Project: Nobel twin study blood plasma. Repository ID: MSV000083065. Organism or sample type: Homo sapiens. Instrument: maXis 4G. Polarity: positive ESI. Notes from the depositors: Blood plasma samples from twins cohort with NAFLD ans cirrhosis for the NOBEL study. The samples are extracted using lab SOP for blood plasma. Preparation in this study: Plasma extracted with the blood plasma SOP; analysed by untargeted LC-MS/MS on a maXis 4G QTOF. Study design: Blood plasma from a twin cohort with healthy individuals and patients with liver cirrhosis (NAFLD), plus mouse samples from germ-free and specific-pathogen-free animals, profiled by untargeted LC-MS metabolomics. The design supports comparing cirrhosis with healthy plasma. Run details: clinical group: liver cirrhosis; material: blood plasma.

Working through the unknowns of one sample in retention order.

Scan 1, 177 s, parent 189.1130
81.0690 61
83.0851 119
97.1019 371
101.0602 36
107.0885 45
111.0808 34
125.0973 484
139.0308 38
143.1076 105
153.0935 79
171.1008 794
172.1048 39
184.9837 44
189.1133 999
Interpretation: Ion formula probably C9H17O4+. This ion alone may not settle the call.
Peak assignments: 189.1133 precursor | 143.1076 C8H15O2+ (CH2O2 lost) | 125.0973 C8H13O+ (CH2O2 + H2O lost) | 111.0808 C7H11O+ (C2H6O3 lost) | 101.0602 C5H9O2+ (C4H8O2 lost) | 97.1019 C7H13+ (C2H4O4 lost) | 83.0851 C6H11+

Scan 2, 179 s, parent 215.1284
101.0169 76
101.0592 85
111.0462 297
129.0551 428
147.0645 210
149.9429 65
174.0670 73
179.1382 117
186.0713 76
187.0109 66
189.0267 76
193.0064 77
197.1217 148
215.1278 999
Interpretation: Ion formula probably C11H19O4+.

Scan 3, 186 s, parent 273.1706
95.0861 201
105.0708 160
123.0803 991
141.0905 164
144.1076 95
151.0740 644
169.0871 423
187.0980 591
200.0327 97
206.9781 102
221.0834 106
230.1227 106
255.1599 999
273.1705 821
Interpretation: Ion formula probably C14H25O5+.
Ranked candidates for C14H24O5 [M+H]+: CC=CCC(C(=O)O)C(C)C(=O)OCC(C)(C)CO: 0.15 | CC(C)CCC1(CC(=O)O)OC(C(C)(C)C)OC1=O: 0.14 | CC=CCC(C(=O)OCC(C)(C)CO)C(C)C(=O)O: 0.12 | not listed: 0.59
Peak assignments: 273.1705 precursor | 255.1599 C14H23O4+ (H2O lost) | 187.0980 C9H15O4+ (C5H10O lost) | 169.0871 C9H13O3+ | 141.0905 C8H13O2+ | 123.0803 C8H11O+ | 105.0708 C8H9+ | 95.0861 C7H11+

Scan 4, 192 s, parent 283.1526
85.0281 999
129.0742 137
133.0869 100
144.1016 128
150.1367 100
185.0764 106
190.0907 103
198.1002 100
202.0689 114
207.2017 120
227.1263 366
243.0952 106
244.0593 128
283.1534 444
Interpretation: Low-mass fragments fit 133.0869 C6H13O3+, 85.0281 C4H5O2+.

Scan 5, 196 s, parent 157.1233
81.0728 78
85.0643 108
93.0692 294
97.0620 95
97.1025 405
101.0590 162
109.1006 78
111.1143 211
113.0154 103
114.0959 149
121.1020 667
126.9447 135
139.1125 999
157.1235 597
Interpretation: Ion formula probably C9H17O2+. This ion alone may not settle the call.
Peak assignments: 157.1235 precursor | 139.1125 C9H15O+ (H2O lost) | 121.1020 C9H13+ (2 H2O lost) | 109.1006 C8H13+ (CH4O2 lost) | 101.0590 C5H9O2+ (C4H8 lost) | 93.0692 C7H9+ (C2H8O2 lost) | 85.0643 C5H9O+ (C4H8O lost)

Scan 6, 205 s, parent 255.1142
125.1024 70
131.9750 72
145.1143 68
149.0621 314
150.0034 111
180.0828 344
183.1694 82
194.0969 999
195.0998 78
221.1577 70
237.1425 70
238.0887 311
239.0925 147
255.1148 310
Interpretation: Ion formula probably C15H15N2O2+. This ion alone may not settle the call.

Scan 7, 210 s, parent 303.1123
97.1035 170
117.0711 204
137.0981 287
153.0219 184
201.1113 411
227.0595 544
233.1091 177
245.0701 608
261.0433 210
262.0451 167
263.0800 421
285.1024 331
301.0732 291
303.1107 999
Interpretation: Losses from the precursor: H2O to 285.1024. Low-mass fragments fit 117.0711 C9H9+.

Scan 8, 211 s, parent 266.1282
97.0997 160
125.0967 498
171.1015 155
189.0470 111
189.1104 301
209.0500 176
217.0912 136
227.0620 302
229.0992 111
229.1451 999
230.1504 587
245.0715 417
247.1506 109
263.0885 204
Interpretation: Low-mass fragments fit 125.0967 C8H13O+.

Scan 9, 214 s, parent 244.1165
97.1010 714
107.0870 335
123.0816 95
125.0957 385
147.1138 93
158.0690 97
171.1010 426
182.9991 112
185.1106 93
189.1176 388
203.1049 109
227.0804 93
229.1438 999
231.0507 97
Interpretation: Low-mass fragments fit 97.1010 C7H13+.

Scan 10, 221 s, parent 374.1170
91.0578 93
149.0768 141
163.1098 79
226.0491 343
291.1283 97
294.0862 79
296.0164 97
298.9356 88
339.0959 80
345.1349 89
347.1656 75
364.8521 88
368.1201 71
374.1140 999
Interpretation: Not annotated.

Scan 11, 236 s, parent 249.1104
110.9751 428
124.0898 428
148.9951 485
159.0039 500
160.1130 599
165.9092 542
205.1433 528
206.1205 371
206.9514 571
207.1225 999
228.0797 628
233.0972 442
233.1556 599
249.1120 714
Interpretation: Not annotated.

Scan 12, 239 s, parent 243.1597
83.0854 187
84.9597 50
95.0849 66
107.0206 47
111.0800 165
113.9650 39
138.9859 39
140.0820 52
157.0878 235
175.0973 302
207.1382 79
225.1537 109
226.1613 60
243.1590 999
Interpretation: Losses from the precursor: 2 H2O to 207.1382, C5H8 to 175.0973. Low-mass fragments fit 95.0849 C7H11+, 83.0854 C6H11+.

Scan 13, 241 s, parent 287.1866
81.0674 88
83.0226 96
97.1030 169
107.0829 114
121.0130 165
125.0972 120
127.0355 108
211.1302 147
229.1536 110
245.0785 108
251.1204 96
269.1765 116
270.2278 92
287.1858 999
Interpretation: Losses from the precursor: H2O to 269.1765. Low-mass fragments fit 125.0972 C8H13O+.

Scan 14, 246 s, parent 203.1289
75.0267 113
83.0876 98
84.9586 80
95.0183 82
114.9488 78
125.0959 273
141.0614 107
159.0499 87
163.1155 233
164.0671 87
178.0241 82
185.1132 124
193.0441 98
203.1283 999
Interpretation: The ion is C10H19O4+. A better scan would help confirm this.

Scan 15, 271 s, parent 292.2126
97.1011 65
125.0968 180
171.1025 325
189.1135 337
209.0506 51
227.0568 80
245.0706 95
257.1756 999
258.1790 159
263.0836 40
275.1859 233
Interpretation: Tentatively neopentyl glycol azelate, CC(C)(CO)COC(=O)CCCCCCCC(=O)O (C14H26O5, [M+NH4]+). Class: Hydroxy acids and derivatives.
Ranked candidates for C14H26O5 [M+NH4]+: neopentyl glycol azelate, CC(C)(CO)COC(=O)CCCCCCCC(=O)O: 0.52 | 9-(5-hydroxypentoxy)-9-oxononanoic acid, O=C(O)CCCCCCCC(=O)OCCCCCO: 0.04 | not listed: 0.44
Peak assignments: 275.1859 C14H27O5+ (NH3 lost) | 257.1756 C14H25O4+ (H2O + NH3 lost) | 189.1135 C9H17O4+ | 125.0968 C8H13O+ | 97.1011 C7H13+

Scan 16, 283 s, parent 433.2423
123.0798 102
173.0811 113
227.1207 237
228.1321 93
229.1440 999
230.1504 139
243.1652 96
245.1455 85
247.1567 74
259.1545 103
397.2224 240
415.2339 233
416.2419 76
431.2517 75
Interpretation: Losses from the precursor: H2O to 415.2339, 2 H2O to 397.2224.

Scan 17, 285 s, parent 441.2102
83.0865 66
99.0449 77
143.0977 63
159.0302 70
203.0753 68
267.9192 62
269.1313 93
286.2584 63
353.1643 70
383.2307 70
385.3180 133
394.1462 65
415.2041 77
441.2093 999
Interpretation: Low-mass fragments fit 99.0449 C5H7O2+, 83.0865 C6H11+.

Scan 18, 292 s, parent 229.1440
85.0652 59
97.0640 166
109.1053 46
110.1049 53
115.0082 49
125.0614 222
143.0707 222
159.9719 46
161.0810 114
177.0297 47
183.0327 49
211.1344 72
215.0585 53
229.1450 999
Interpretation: Ion formula probably C12H21O4+.

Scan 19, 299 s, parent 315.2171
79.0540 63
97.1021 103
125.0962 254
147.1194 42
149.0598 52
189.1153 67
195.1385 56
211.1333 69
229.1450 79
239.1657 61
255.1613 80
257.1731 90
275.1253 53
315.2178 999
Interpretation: Ion formula probably C17H31O5+.
Peak assignments: 255.1613 C14H23O4+ (C3H8O lost) | 239.1657 C14H23O3+ (C3H8O2 lost) | 229.1450 C12H21O4+ (C5H10O lost) | 211.1333 C12H19O3+ | 195.1385 C12H19O2+ | 149.0598 C9H9O2+ | 125.0962 C8H13O+ | 97.1021 C7H13+ | 79.0540 C6H7+

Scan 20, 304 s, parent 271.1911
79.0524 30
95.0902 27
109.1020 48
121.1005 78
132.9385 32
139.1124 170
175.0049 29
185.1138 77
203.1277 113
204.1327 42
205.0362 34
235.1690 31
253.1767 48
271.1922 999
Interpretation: The ion is C15H27O4+.

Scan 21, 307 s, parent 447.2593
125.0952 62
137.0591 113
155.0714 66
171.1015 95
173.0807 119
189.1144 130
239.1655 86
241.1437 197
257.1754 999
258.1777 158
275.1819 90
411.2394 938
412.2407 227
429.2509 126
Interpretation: Losses from the precursor: H2O to 429.2509, 2 H2O to 411.2394. Low-mass fragments fit 155.0714 C8H11O3+.

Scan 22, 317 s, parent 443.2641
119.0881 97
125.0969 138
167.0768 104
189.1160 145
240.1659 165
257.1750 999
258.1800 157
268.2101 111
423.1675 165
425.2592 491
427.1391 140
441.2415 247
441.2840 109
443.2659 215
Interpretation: Low-mass fragments fit 125.0969 C8H13O+.

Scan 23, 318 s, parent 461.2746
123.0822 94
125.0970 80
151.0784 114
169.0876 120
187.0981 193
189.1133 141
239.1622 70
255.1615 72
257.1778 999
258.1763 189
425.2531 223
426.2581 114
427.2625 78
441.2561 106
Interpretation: Losses from the precursor: 2 H2O to 425.2531. Low-mass fragments fit 125.0970 C8H13O+.

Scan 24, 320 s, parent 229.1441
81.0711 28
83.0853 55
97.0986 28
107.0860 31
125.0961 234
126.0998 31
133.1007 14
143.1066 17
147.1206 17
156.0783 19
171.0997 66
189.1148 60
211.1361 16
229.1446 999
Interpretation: Ion formula probably C12H21O4+.
Peak assignments: 229.1446 precursor | 143.1066 C8H15O2+ (C4H6O2 lost) | 133.1007 C10H13+ (C2H8O4 lost) | 125.0961 C8H13O+ | 107.0860 C8H11+ | 83.0853 C6H11+

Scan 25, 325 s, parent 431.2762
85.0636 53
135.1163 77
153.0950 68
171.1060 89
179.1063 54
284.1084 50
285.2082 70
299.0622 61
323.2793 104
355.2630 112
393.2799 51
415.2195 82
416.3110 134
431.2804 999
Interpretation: Ion formula probably C24H40NaO5+. This ion alone may not settle the call.

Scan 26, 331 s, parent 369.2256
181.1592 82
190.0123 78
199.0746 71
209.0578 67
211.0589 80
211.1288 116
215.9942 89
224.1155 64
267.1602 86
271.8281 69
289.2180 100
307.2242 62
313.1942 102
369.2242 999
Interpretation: No annotation.

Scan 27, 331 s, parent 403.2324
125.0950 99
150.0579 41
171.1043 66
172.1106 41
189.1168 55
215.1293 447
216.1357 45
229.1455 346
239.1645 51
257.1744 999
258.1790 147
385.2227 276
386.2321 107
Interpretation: Ion formula probably C20H35O8+.
Peak assignments: 386.2321 C20H34O7+• | 385.2227 C20H33O7+ (H2O lost) | 257.1744 C14H25O4+ | 239.1645 C14H23O3+ | 215.1293 C11H19O4+

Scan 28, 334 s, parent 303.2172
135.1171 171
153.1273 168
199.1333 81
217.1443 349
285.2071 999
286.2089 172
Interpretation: C16H31O5+; most likely C16H30O5 as [M+H]+. No structure assigned.
Ranked candidates for C16H30O5 [M+H]+: CC(C)(CO)COC(=O)CCCCCCCCCC(=O)O (in silico): 0.12 | 12-(4-hydroxybutoxy)-12-oxododecanoic acid, O=C(O)CCCCCCCCCCC(=O)OCCCCO: 0.04 | not listed: 0.84
Peak assignments: 285.2071 C16H29O4+ (H2O lost) | 217.1443 C11H21O4+ (C5H10O lost) | 199.1333 C11H19O3+ | 153.1273 C10H17O+ | 135.1171 C10H15+

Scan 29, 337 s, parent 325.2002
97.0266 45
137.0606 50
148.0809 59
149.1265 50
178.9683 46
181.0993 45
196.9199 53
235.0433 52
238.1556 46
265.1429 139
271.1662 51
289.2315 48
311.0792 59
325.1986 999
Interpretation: The ion is C16H30NaO5+. This ion alone may not settle the call.
